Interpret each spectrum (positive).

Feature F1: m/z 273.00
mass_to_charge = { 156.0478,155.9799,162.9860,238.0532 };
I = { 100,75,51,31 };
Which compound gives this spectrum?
Reads as inorganic or metal-containing ion. This scan alone may not settle the call. Confidence 0.78. It comes off at 5.0 min.

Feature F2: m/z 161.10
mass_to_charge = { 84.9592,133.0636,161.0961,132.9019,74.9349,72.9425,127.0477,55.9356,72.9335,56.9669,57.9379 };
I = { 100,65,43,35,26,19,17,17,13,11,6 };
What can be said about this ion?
Reads as inorganic or metal-containing ion. This scan alone may not settle the call. Confidence 0.78. It comes off at 5.1 min.

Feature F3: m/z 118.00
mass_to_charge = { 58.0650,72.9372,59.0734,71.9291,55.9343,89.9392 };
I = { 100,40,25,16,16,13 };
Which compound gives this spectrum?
Reads as inorganic or metal-containing ion. Confidence 0.80. It comes off at 5.0 min.

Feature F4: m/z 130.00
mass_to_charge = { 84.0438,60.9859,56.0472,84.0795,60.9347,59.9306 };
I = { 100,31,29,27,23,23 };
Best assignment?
Reads as inorganic or metal-containing ion. This scan alone may not settle the call. Confidence 0.78. It comes off at 5.1 min.

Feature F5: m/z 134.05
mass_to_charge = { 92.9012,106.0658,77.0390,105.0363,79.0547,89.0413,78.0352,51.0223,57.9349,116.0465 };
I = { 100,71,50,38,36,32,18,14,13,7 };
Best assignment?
Reads as inorganic or metal-containing ion. This scan alone may not settle the call. Confidence 0.78. It comes off at 5.1 min.

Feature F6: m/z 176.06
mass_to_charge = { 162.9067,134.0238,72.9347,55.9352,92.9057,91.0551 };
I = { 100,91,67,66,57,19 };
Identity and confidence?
Reads as inorganic or metal-containing ion. This scan alone may not settle the call. Confidence 0.78. It comes off at 5.1 min.

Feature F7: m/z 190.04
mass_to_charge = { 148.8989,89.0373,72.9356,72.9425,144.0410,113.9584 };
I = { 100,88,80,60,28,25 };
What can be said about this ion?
Reads as inorganic or metal-containing ion. This scan alone may not settle the call. Confidence 0.78. It comes off at 5.1 min.

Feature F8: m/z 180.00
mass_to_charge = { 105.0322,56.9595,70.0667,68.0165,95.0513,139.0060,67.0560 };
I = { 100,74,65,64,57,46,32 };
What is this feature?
Reads as inorganic or metal-containing ion. This scan alone may not settle the call. Confidence 0.78. It comes off at 5.1 min.

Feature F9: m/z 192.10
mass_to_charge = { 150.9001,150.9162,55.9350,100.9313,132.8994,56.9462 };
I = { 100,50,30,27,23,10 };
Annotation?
Reads as inorganic or metal-containing ion. This scan alone may not settle the call. Confidence 0.78. It comes off at 5.1 min.

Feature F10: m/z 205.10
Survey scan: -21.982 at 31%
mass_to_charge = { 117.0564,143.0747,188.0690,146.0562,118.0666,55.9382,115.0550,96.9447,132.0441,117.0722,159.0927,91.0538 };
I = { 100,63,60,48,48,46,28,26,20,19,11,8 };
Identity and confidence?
Low-mass fragments fit 91.0538 C7H7+. It comes off at 5.0 min.

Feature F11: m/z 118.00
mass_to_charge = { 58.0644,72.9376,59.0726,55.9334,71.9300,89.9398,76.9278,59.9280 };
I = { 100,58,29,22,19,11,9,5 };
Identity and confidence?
Reads as inorganic or metal-containing ion. Confidence 0.80. It comes off at 5.1 min.

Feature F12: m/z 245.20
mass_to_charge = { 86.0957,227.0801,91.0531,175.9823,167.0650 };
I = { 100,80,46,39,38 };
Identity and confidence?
Reads as inorganic or metal-containing ion. This scan alone may not settle the call. Confidence 0.78. It comes off at 5.0 min.

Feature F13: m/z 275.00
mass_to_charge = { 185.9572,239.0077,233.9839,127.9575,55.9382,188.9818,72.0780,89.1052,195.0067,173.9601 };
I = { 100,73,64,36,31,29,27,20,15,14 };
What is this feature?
Reads as inorganic or metal-containing ion. This scan alone may not settle the call. Confidence 0.78. It comes off at 5.0 min.

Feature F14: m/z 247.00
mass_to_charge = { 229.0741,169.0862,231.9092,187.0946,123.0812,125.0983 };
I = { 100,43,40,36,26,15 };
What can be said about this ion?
Reads as inorganic or metal-containing ion. This scan alone may not settle the call. Confidence 0.78. It comes off at 5.1 min.

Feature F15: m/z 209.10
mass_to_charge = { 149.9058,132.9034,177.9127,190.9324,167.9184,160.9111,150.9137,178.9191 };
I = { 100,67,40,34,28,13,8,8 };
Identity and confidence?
Reads as inorganic or metal-containing ion. Confidence 0.80. It comes off at 5.0 min.

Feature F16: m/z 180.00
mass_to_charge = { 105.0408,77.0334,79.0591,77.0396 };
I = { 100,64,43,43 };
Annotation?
Reads as inorganic or metal-containing ion. This scan alone may not settle the call. Confidence 0.78. It comes off at 5.0 min.

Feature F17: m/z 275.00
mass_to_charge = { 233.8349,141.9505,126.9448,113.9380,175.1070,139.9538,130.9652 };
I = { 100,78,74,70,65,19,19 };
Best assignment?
Reads as inorganic or metal-containing ion. This scan alone may not settle the call. Confidence 0.78. It comes off at 5.1 min.

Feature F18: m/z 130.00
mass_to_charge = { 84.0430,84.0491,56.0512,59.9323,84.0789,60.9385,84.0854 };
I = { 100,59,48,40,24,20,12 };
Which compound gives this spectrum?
Reads as inorganic or metal-containing ion. This scan alone may not settle the call. Confidence 0.78. It comes off at 5.0 min.

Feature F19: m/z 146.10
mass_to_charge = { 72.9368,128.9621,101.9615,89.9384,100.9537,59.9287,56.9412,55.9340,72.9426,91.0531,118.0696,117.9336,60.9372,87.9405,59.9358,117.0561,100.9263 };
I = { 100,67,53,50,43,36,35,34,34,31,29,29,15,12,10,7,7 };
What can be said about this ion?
Reads as inorganic or metal-containing ion. This scan alone may not settle the call. Confidence 0.78. It comes off at 5.1 min.

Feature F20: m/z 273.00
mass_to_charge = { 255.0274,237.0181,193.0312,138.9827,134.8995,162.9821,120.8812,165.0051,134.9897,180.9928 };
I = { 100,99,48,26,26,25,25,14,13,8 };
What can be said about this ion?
Reads as inorganic or metal-containing ion. This scan alone may not settle the call. Confidence 0.78. It comes off at 5.1 min.

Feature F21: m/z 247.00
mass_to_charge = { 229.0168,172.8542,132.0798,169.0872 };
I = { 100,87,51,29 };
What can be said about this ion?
Reads as inorganic or metal-containing ion. This scan alone may not settle the call. Confidence 0.78. It comes off at 5.0 min.

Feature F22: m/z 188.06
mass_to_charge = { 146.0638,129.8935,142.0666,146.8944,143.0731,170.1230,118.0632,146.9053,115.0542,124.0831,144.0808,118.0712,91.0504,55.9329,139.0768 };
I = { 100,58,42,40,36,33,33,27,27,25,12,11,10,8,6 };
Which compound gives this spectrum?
Reads as inorganic or metal-containing ion. This scan alone may not settle the call. Confidence 0.78. It comes off at 5.1 min.

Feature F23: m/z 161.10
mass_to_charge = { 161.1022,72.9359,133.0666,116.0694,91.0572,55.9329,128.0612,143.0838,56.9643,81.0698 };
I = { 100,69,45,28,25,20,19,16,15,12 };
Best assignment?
Reads as inorganic or metal-containing ion. This scan alone may not settle the call. Confidence 0.78. It comes off at 5.0 min.

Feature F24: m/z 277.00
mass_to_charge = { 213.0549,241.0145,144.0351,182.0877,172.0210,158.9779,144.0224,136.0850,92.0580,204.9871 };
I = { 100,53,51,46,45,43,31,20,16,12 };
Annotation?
Reads as inorganic or metal-containing ion. This scan alone may not settle the call. Confidence 0.78. It comes off at 5.0 min.

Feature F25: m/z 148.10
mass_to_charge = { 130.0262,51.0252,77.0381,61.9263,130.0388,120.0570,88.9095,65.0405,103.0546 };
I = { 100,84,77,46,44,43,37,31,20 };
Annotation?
Reads as inorganic or metal-containing ion. This scan alone may not settle the call. Confidence 0.78. It comes off at 5.1 min.

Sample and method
Organism or sample type: Mus musculus
Mass spectrometer: ABI Sciex 5600 TripleTOF
Genotype: wild type
Material: serum
Treatment: none (chow diet)
Sample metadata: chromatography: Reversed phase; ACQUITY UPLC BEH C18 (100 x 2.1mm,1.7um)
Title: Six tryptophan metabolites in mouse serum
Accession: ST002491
